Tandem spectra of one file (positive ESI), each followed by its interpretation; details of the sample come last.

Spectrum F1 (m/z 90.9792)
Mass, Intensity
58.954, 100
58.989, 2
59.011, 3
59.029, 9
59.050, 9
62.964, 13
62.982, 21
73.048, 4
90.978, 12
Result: Likely inorganic or metal-containing ion. (p = 0.80). Retention 6.3 min.

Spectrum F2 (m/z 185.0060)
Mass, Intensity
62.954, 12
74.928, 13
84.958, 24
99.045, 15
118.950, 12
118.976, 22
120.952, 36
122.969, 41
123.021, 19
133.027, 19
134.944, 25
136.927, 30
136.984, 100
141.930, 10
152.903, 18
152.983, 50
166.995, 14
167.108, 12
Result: Likely inorganic or metal-containing ion. A better scan would help confirm this. (p = 0.78). Retention 6.3 min.

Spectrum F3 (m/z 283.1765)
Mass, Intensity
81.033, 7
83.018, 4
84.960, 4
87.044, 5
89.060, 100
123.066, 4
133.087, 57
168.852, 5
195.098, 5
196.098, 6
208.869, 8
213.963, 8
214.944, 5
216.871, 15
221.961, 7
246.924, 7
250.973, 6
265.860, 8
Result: [M+H]+ of C12H26O7; best candidate, uncertain: Hexaethylene glycol, OCCOCCOCCOCCOCCOCCO. (p = 0.58). Retention 6.3 min.
Chance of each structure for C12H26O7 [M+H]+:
- Hexaethylene glycol, OCCOCCOCCOCCOCCOCCO (58%)
- something else (42%)

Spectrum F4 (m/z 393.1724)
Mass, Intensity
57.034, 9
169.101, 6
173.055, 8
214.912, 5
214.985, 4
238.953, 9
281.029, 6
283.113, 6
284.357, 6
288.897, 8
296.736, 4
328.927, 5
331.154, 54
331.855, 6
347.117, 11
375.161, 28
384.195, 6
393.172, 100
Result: Neutral losses: H2O to 375.161. Best ion formula, uncertain: C25H21N4O+. Retention 6.4 min.

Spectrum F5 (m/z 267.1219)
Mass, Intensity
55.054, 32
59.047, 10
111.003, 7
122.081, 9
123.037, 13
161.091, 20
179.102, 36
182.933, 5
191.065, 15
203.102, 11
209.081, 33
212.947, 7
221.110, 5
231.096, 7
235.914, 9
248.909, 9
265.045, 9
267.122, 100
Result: No confident match or formula. Retention 6.4 min.

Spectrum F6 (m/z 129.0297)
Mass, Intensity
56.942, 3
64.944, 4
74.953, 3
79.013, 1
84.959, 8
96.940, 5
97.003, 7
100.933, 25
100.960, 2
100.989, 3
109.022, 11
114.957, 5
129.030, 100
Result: Neutral losses: HF to 109.022, CH4O to 97.003. Retention 6.4 min.

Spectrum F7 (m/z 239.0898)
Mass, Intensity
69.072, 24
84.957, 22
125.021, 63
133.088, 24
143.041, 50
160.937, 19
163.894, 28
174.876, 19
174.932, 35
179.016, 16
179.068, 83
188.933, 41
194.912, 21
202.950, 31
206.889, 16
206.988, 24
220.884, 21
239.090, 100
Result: Neutral losses: C2H4O2 to 179.068. Best ion formula, uncertain: C10H16NaO5+. Some main peaks are unassigned, so the spectrum may be mixed. Retention 6.4 min.

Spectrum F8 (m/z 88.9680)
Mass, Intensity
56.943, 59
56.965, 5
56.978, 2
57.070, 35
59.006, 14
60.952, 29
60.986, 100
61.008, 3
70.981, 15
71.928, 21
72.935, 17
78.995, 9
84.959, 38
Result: Likely inorganic or metal-containing ion. (p = 0.80). Retention 6.4 min.

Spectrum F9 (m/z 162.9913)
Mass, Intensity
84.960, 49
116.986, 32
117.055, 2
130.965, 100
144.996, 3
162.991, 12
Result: Likely inorganic or metal-containing ion. (p = 0.80). Retention 6.4 min.

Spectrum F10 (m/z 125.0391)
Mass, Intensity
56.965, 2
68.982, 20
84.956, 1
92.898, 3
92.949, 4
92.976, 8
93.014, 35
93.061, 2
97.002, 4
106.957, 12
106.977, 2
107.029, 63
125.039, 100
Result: Reads as aluminium adduct ion (AlC2H10O4+). (p = 0.79). Retention 6.5 min.

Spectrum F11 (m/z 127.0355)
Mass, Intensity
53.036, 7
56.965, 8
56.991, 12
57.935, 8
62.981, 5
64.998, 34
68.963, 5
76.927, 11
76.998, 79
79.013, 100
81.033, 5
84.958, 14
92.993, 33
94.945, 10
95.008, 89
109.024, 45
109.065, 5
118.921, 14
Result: Reads as magnesium adduct ion (MgC3H7N2O2+). (p = 0.71). Retention 6.7 min.

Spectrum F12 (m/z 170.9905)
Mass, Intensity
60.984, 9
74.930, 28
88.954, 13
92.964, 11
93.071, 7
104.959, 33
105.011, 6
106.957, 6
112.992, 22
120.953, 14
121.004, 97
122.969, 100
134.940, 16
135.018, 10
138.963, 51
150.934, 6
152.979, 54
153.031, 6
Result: Likely inorganic or metal-containing ion. (p = 0.80). Retention 6.7 min.

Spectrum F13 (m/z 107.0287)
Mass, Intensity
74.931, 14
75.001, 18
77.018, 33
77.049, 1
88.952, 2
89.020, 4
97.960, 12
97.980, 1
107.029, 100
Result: Neutral losses: CH2O to 77.018, CH4O to 75.001. Retention 6.7 min.

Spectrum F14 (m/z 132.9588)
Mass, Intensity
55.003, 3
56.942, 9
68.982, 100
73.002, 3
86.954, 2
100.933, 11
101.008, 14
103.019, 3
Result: Likely inorganic or metal-containing ion. (p = 0.80). Retention 6.7 min.

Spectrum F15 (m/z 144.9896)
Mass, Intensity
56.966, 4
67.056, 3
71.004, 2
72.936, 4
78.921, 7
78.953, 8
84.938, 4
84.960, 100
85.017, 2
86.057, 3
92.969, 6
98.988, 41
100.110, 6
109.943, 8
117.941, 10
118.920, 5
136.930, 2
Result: Likely inorganic or metal-containing ion. (p = 0.80). Retention 6.8 min.

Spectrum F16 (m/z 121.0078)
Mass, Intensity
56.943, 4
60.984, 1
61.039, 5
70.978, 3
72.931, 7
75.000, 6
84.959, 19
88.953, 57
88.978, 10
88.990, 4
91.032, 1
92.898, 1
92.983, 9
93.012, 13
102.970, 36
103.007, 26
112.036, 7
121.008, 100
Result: Likely inorganic or metal-containing ion. (p = 0.80). Retention 6.8 min.

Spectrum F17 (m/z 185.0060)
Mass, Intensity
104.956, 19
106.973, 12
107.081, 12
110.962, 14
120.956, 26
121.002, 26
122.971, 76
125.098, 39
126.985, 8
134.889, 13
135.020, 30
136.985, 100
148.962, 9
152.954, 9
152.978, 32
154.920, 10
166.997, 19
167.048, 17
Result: Likely inorganic or metal-containing ion. A better scan would help confirm this. (p = 0.78). Retention 6.8 min.

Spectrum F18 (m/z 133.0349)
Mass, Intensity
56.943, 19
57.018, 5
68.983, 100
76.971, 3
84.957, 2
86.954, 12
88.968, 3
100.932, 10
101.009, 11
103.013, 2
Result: Reads as magnesium adduct ion (MgC3H9O4+). (p = 0.74). Retention 6.8 min.

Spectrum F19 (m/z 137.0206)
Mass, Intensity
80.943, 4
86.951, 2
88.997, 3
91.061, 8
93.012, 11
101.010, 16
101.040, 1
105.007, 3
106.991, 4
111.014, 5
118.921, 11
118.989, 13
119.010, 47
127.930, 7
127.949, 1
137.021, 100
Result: Likely inorganic or metal-containing ion. A better scan would help confirm this. (p = 0.66). Retention 6.9 min.

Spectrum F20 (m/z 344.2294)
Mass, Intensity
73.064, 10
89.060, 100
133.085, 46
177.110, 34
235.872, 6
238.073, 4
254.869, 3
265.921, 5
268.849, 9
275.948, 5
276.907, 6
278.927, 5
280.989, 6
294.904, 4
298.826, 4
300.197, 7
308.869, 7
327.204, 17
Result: [M+NH4]+ of C14H30O8; best candidate, uncertain: heptaethylene glycol, OCCOCCOCCOCCOCCOCCOCCO. This ion alone may not settle the call. (p = 0.56). Retention 7.0 min.

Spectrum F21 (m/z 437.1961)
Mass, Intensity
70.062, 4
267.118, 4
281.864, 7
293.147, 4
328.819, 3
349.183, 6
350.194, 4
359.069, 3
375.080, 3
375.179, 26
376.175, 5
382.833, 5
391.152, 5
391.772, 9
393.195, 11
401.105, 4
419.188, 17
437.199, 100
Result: Neutral losses: C2H6O to 391.152. Retention 7.0 min.

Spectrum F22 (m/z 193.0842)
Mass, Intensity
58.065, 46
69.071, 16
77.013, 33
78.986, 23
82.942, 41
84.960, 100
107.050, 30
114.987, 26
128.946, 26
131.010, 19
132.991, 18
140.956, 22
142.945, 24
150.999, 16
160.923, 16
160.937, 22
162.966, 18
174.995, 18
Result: No annotation. Retention 7.0 min.

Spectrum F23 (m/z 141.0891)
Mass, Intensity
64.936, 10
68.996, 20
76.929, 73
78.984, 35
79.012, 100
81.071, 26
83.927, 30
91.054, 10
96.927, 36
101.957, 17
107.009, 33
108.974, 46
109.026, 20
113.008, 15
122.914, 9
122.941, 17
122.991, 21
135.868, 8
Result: No annotation. Retention 7.0 min.

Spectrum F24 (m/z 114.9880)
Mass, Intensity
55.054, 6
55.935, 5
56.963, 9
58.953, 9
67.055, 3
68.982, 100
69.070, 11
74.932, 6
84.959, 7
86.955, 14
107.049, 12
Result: Likely inorganic or metal-containing ion. (p = 0.80). Retention 7.0 min.

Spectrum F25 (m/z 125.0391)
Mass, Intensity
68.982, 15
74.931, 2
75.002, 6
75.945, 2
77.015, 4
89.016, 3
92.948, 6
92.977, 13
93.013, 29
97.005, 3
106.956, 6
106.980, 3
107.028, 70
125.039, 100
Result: Reads as aluminium adduct ion (AlC2H10O4+). (p = 0.79). Retention 7.1 min.

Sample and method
Source: Mus musculus
Acquired on: 6545 Q-TOF LC/MS
Sample metadata: health: ARDS (acute respiratory distress syndrome); treatment: IL-4 engineered extracellular vesicles; latitude and longitude as deposited: 40.00 N, 83.02 W; material: bronchoalveolar lavage fluid; extract: chloroform-methanol-water (1:3:1)
Data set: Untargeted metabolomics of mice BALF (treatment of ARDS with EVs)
Keywords: BALF, Mouse, ARDS, Lung inflammation, Extracellular vesicles
